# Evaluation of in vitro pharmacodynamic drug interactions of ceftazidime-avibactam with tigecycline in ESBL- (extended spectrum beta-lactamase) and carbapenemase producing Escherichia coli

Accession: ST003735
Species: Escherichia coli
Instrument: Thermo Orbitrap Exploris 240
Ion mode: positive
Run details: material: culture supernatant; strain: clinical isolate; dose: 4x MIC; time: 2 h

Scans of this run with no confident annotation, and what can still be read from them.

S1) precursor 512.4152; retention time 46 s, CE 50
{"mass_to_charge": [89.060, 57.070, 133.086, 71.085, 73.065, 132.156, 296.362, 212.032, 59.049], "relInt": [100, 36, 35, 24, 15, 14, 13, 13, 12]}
Likely Dodecylheptaglycol, CCCCCCCCCCCCOCCOCCOCCOCCOCCOCCOCCO or a close isomer (C26H54O8, [M+NH4]+). Likely class: Organooxygen compounds.
Assigned peaks: 57.070 C4H9+ | 59.049 C3H7O+ | 71.085 C5H11+ | 73.065 C4H9O+ | 89.060 C4H9O2+ | 133.086 C6H13O3+
Candidates for C26H54O8 [M+NH4]+, with the chance of each: Dodecylheptaglycol, CCCCCCCCCCCCOCCOCCOCCOCCOCCOCCOCCO: 0.71 | not listed: 0.29

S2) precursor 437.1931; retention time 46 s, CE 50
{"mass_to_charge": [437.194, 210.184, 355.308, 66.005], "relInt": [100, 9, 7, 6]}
Best ion formula, uncertain: C24H30NaO6+. Another ion of the same compound would help confirm this.

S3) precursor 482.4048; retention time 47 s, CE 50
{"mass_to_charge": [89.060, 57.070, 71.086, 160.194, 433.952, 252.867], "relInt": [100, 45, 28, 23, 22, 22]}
C25H56NO7+; most likely C25H52O7 as [M+NH4]+. No structure assigned. This scan alone may not settle the call.
Assigned peaks: 57.070 C4H9+ | 71.086 C5H11+
Candidates for C25H52O7 [M+NH4]+, with the chance of each: CCCCCCCCCCCCCOCCOCCOCCOCCOCCOCCO: 0.43 | not listed: 0.57

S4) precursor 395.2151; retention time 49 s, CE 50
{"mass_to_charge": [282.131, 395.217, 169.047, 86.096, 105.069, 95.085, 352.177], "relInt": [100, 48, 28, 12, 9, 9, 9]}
C18H32N2NaO6+; most likely C18H32N2O6 as [M+Na]+. No structure assigned. Likely class: Carboxylic acids and derivatives. Another ion of the same compound would help confirm this.
Assigned peaks: 86.096 C5H12N+ | 95.085 C7H11+ | 105.069 C8H9+ | 169.047 C6H10NaO4+ | 282.131 C12H21NNaO5+ (C6H11NO lost) | 395.217 C18H32N2NaO6+ precursor

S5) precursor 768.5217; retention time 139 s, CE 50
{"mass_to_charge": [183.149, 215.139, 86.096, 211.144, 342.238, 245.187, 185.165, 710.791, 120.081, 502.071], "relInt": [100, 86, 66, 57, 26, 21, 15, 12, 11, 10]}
Fragments with one fitting formula: 120.081 C8H10N+, 86.096 C5H12N+.

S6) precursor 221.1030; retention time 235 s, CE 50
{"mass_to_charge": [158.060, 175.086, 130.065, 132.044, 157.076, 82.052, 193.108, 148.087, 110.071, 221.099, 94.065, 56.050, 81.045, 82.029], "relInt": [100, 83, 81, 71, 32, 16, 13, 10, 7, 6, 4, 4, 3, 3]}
Formula candidates: C10H13N4O2+ (92% of fragment height). Under C10H13N4O2+: peaks explained: 193.108 C9H13N4O+, 148.087 C8H10N3+, 132.044 C8H6NO+, 130.065 C9H8N+, 110.071 C5H8N3+, 94.065 C6H8N+. The spectrum may be mixed.

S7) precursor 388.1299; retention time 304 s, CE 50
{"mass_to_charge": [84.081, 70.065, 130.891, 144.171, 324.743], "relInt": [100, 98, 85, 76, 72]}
Ion formula C14H27KN3O5S+; adduct and structure open. Another ion of the same compound would help confirm this. Much of the strong signal is not assigned to this ion.

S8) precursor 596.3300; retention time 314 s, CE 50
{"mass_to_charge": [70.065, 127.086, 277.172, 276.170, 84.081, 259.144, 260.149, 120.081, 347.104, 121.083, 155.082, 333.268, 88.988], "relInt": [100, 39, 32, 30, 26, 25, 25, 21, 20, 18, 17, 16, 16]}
Fragments with one fitting formula: 127.086 C6H11N2O+, 120.081 C8H10N+, 84.081 C5H10N+, 70.065 C4H8N+.

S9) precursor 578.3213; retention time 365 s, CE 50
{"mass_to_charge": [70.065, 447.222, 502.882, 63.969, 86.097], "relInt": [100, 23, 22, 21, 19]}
Fragments with one fitting formula: 86.097 C5H12N+, 70.065 C4H8N+. Formula candidates: C24H54NO10P2+ (67% of fragment height); C29H50NNaO7P+ (67% of fragment height).

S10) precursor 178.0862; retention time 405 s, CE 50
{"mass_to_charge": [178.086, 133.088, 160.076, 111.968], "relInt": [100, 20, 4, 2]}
C10H12NO2+; most likely C10H11NO2 as [M+H]+. No structure assigned.
Assigned peaks: 160.076 C10H10NO+ (H2O lost) | 178.086 C10H12NO2+ precursor
Candidates for C10H11NO2 [M+H]+, with the chance of each: 4-(5-methyl-3-pyridinyl)but-3-enoic acid, Cc1cncc(C=CCC(=O)O)c1: 0.07 | CC(CO)c1ccccc1N=C=O (in silico): 0.04 | not listed: 0.89

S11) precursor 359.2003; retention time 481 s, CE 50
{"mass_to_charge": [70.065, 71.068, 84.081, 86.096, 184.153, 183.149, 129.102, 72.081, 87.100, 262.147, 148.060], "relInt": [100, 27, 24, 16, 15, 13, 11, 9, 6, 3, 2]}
C16H28N3O6+; most likely C16H27N3O6 as [M+H]+. No structure assigned. What was isolated is the M+1 isotope of that ion.

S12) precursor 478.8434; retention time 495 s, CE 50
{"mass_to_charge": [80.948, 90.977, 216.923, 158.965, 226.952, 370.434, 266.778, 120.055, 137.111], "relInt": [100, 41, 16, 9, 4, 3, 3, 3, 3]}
Reads as inorganic or metal-containing ion.

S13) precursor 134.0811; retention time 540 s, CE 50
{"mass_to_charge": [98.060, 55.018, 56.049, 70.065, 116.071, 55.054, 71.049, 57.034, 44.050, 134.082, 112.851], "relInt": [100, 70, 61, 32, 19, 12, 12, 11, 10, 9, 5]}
[M+H]+ of C5H11NO3; best candidate, uncertain: 5-amino-4-hydroxypentanoic acid, NCC(O)CCC(=O)O.
Assigned peaks: 44.050 C2H6N+ (C3H6O3 lost) | 55.018 C3H3O+ (C2H9NO2 lost) | 55.054 C4H7+ (CH5NO3 lost) | 56.049 C3H6N+ (C2H6O3 lost) | 57.034 C3H5O+ (C2H7NO2 lost) | 70.065 C4H8N+ (CH2O2 + H2O lost) | 71.049 C4H7O+ (CH5NO2 lost) | 98.060 C5H8NO+ (2 H2O lost) | 116.071 C5H10NO2+ (H2O lost) | 134.082 C5H12NO3+ precursor
Candidates for C5H11NO3 [M+H]+, with the chance of each: 5-amino-4-hydroxypentanoic acid, NCC(O)CCC(=O)O: 0.50 | 5-amino-5-hydroxypentanoic acid, NC(O)CCCC(=O)O: 0.21 | 4-amino-4-hydroxy-3-methylbutanoic acid, CC(CC(=O)O)C(N)O: 0.04 | not listed: 0.25

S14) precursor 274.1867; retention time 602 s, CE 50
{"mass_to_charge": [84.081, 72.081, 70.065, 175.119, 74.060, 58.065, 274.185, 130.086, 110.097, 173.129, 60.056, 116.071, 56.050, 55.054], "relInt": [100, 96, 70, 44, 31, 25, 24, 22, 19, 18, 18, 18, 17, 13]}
[M+H]+ of C11H23N5O3; a weak lead is Valylarginine, CC(C)C(N)C(=O)NC(CCCNC(=N)N)C(=O)O or something close to it. The spectrum may be mixed.
Assigned peaks: 55.054 C4H7+ | 56.050 C3H6N+ | 58.065 C3H8N+ | 70.065 C4H8N+ | 72.081 C4H10N+ | 74.060 C3H8NO+ | 84.081 C5H10N+ (C6H14N4O3 lost) | 110.097 C7H12N+ (C4H12N4O3 lost) | 116.071 C5H10NO2+ (C6H14N4O lost) | 130.086 C6H12NO2+ (C5H12N4O lost) | 173.129 C8H17N2O2+ (C3H7N3O lost) | 175.119 C6H15N4O2+ (C5H9NO lost) | 274.185 C11H24N5O3+ precursor

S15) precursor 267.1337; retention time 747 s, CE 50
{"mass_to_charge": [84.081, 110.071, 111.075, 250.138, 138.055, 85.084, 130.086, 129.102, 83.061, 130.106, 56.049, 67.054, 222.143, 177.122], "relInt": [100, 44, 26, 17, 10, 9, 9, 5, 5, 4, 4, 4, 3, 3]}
Fragments with one fitting formula: 138.055 C7H8NO2+, 130.086 C6H12NO2+, 129.102 C6H13N2O+, 110.071 C5H8N3+, 84.081 C5H10N+. The spectrum may be mixed.

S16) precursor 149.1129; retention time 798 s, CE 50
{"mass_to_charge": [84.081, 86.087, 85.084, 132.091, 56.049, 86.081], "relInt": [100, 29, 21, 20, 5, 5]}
Unassigned. The spectrum may be mixed.
